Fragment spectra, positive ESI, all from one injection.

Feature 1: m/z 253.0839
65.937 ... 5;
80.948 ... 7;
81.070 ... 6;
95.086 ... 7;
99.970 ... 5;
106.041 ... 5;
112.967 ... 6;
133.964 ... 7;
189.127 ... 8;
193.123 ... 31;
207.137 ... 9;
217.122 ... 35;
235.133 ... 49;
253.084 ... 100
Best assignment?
Ion formula C14H14NaO3+; adduct and structure open. This ion alone may not settle the call. RT = 1021 s

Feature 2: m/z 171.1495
72.045 ... 27 C3H6NO+;
72.082 ... 4 C4H10N+;
83.086 ... 7 C6H11+;
88.953 ... 55;
89.072 ... 60 C3H9N2O+;
97.008 ... 3;
106.964 ... 9;
120.024 ... 3;
129.979 ... 4;
130.009 ... 6;
147.990 ... 3;
148.019 ... 10;
153.091 ... 3;
171.149 ... 100 precursor
Best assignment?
[M+H]+ of C9H18N2O; best candidate, uncertain: 3-Cyclohexyl-1,1-dimethylurea, CN(C)C(=O)NC1CCCCC1. RT = 1022 s.
Structure candidates for C9H18N2O [M+H]+, most likely first: 3-Cyclohexyl-1,1-dimethylurea, CN(C)C(=O)NC1CCCCC1: 0.52; other: 0.48

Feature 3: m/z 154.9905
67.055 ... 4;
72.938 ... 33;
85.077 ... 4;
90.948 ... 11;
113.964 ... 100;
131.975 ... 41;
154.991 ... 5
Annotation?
Reads as inorganic or metal-containing ion. RT = 1022 s

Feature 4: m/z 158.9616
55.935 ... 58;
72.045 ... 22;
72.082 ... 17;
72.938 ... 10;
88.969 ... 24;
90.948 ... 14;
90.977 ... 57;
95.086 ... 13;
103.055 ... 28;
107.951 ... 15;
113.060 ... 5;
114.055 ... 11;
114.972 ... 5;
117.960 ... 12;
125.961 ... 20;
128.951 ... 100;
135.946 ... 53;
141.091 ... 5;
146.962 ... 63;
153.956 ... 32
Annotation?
Reads as inorganic or metal-containing ion. RT = 1022 s

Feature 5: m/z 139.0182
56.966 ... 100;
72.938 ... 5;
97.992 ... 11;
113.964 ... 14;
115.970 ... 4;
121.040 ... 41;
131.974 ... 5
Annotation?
Probably not a sample metabolite as such: calcium adduct ion, CaC4H7N2O+. RT = 1023 s

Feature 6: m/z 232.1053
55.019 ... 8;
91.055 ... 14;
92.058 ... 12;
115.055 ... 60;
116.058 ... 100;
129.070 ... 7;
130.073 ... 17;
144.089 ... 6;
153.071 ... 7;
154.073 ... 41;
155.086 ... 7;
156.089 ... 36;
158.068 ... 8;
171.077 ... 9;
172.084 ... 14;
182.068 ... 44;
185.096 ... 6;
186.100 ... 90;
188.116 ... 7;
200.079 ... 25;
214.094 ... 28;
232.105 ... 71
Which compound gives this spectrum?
Ion formula C14H15O3+; adduct and structure open. What was isolated is the M+1 isotope of that ion. RT = 1024 s

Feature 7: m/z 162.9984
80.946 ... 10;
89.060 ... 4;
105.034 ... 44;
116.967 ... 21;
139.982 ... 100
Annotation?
Reads as inorganic or metal-containing ion. RT = 1025 s

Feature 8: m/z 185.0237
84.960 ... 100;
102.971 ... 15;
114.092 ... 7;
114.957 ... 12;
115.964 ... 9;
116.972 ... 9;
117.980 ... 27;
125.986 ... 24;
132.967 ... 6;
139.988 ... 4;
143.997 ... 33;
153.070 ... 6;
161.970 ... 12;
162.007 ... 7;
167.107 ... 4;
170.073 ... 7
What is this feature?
Reads as inorganic or metal-containing ion. RT = 1026 s

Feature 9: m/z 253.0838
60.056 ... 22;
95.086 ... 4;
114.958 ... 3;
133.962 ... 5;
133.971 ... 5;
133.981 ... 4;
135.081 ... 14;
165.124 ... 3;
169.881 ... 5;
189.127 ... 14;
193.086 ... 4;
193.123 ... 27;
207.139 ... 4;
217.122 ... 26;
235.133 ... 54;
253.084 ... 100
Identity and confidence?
Ion formula C14H14NaO3+; adduct and structure open. This ion alone may not settle the call. RT = 1027 s

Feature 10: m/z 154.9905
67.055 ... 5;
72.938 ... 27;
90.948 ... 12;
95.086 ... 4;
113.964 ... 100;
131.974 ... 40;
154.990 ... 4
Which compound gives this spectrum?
Reads as inorganic or metal-containing ion. RT = 1028 s

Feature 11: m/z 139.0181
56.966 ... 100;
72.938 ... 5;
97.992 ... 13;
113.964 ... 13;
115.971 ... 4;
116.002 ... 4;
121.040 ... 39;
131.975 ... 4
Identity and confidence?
Probably not a sample metabolite as such: calcium adduct ion, CaC4H7N2O+. RT = 1029 s

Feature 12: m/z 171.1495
72.045 ... 27 C3H6NO+;
72.081 ... 3 C4H10N+;
83.086 ... 6 C6H11+;
88.953 ... 44;
89.072 ... 55 C3H9N2O+;
97.008 ... 5;
106.964 ... 5;
129.980 ... 3;
130.008 ... 6;
148.019 ... 10;
171.149 ... 100 precursor
What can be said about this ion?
[M+H]+ of C9H18N2O; best candidate, uncertain: 3-Cyclohexyl-1,1-dimethylurea, CN(C)C(=O)NC1CCCCC1. RT = 1029 s.
Structure candidates for C9H18N2O [M+H]+, most likely first: 3-Cyclohexyl-1,1-dimethylurea, CN(C)C(=O)NC1CCCCC1: 0.52; other: 0.48

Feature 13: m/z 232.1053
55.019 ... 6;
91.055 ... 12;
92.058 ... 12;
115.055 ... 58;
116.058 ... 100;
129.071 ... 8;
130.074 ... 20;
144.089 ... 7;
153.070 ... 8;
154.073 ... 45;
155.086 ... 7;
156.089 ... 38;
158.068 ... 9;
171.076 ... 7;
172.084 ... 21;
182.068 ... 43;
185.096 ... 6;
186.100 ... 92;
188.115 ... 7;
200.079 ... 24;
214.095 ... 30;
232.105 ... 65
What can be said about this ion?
Ion formula C14H15O3+; adduct and structure open. What was isolated is the M+1 isotope of that ion. RT = 1030 s

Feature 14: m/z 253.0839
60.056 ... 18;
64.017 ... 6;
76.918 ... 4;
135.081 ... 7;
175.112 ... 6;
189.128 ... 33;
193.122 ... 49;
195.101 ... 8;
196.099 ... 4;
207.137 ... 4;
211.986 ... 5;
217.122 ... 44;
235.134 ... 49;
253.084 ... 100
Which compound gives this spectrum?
Ion formula C14H14NaO3+; adduct and structure open. This ion alone may not settle the call. Much of the strong signal is not assigned to this ion. RT = 1032 s

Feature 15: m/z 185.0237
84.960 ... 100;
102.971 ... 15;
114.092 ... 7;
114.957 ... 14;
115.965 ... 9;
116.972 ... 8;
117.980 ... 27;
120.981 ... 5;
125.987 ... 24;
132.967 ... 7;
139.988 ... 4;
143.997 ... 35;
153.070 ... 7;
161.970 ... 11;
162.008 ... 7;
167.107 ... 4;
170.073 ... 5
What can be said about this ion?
Reads as inorganic or metal-containing ion. RT = 1034 s

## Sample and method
Source: Piper auritum
Mass spectrometer: Q Exactive
Sample: material: leaf
Project: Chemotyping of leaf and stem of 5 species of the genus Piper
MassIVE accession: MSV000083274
